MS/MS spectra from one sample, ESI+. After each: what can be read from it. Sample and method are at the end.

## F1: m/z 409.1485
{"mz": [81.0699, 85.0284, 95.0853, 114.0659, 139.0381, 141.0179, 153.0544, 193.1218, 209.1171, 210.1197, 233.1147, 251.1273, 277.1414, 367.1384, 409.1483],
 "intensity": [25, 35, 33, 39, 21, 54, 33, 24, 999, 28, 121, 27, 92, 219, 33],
 "assignment": ["", "", "", "", "", "C6H5O4+", "", "", "C12H17O3+", "", "", "", "", "C18H23O8+ (C2H2O lost)", "C20H25O9+ precursor"]}
ID: Tentative composition C20H25O9+. Another ion of the same compound would help confirm this. Confidence 0.67. RT 274 s.

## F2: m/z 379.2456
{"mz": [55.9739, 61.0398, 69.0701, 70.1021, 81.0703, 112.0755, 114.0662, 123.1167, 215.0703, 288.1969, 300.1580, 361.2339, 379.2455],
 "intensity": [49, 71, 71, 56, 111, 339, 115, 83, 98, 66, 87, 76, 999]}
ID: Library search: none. Tentative formulas, best first: C18H31N6O3+ (score 0.42, explains 72%). Small ions: 123.1167 C9H15+, 114.0662 C4H8N3O+, 112.0755 C6H10NO+, 81.0703 C6H9+, 69.0701 C5H9+. RT 280 s.

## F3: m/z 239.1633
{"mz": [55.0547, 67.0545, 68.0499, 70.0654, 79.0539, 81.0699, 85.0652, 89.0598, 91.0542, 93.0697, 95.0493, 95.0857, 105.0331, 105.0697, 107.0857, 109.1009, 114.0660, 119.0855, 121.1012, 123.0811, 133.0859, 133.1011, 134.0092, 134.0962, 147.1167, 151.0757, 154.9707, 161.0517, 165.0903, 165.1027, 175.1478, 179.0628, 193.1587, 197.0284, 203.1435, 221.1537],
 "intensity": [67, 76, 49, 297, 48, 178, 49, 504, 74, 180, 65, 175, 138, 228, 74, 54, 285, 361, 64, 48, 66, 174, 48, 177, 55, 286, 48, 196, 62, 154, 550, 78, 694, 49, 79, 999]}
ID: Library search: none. No confident formula. Losses from the precursor: H2O to 221.1537, CH2O2 to 193.1587, CH2O2 + H2O to 175.1478. Small ions: 165.1027 C9H13N2O+, 151.0757 C9H11O2+, 147.1167 C11H15+, 133.1011 C10H13+, 133.0859 C6H13O3+, 121.1012 C9H13+, 119.0855 C9H11+, 114.0660 C4H8N3O+, 109.1009 C8H13+, 107.0857 C8H11+, 105.0697 C8H9+, 95.0857 C7H11+, 95.0493 C6H7O+, 93.0697 C7H9+, 91.0542 C7H7+, 89.0598 C4H9O2+, 81.0699 C6H9+, 67.0545 C5H7+, 55.0547 C4H7+. RT 284 s.

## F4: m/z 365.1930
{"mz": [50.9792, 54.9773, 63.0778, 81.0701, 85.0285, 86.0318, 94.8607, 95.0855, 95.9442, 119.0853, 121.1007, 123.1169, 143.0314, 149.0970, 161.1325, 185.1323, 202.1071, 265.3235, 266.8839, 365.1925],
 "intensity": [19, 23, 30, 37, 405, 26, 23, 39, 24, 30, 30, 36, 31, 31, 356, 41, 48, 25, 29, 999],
 "assignment": ["", "", "", "C6H9+", "C4H5O2+", "", "", "C7H11+", "", "C9H11+", "C9H13+", "C9H15+", "C4H8NaO4+", "C10H13O+", "C12H17+", "C14H17+", "", "", "", "C18H30NaO6+ precursor"]}
ID: C18H30NaO6+; most likely C18H30O6 as [M+Na]+. No structure assigned. A better scan would help confirm this. Confidence 0.78. RT 275 s.

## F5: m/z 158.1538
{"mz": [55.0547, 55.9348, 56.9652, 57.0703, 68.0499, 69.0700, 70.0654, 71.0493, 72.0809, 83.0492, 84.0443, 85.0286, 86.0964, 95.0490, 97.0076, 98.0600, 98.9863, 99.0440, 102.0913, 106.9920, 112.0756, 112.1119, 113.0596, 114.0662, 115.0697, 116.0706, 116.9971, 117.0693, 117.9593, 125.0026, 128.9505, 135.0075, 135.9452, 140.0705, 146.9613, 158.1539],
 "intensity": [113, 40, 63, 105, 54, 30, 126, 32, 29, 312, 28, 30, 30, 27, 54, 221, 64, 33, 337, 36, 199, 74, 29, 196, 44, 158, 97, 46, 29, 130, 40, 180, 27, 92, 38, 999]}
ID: C9H20NO+; most likely C9H19NO as [M+H]+. No structure assigned. RT 274 s.

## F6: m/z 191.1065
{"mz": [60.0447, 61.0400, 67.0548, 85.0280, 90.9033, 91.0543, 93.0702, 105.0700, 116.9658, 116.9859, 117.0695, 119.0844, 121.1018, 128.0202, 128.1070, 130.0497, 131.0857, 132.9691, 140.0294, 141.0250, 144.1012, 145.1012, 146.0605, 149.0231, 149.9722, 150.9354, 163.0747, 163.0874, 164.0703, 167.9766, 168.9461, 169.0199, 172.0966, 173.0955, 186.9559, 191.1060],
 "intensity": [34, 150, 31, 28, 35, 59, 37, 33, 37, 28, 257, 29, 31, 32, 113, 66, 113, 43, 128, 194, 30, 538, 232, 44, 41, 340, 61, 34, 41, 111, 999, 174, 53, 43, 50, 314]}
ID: Tentative composition C12H15O2+. Much of the strong signal is not assigned to this ion. RT 282 s.

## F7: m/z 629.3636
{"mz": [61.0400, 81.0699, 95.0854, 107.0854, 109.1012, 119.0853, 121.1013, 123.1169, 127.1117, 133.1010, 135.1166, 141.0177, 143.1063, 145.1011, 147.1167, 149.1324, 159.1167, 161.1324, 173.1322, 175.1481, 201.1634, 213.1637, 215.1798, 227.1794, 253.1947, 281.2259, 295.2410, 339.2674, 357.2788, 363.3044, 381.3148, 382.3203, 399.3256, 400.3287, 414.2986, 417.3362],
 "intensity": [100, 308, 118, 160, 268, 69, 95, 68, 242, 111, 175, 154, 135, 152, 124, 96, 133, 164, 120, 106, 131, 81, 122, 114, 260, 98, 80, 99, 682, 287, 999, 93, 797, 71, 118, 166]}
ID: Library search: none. Tentative formulas, best first: C31H53N2O11+ (score 0.31, explains 95%). Small ions: 173.1322 C13H17+, 161.1324 C12H17+, 159.1167 C12H15+, 149.1324 C11H17+, 147.1167 C11H15+, 145.1011 C11H13+, 135.1166 C10H15+, 133.1010 C10H13+, 127.1117 C8H15O+, 123.1169 C9H15+, 121.1013 C9H13+, 119.0853 C9H11+, 109.1012 C8H13+, 107.0854 C8H11+, 95.0854 C7H11+, 81.0699 C6H9+. RT 272 s.

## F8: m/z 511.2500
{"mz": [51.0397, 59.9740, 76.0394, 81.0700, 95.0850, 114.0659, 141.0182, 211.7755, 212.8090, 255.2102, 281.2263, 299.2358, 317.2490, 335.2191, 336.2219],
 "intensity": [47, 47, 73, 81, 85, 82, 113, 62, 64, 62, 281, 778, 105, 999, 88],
 "assignment": ["", "", "", "C6H9+", "C7H11+", "", "C6H5O4+", "", "", "C19H27+", "C21H29+", "", "", "C18H32NaO4+", ""]}
ID: Tentative composition C24H40NaO10+. Confidence 0.51. RT 281 s.

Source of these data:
Source: Homo sapiens
Instrument: Q Exactive
Material: urine
Method: C18 RP-UHPLC, positive mode, Q Exactive
Data set: IIN - Seed Urine Data
Accession: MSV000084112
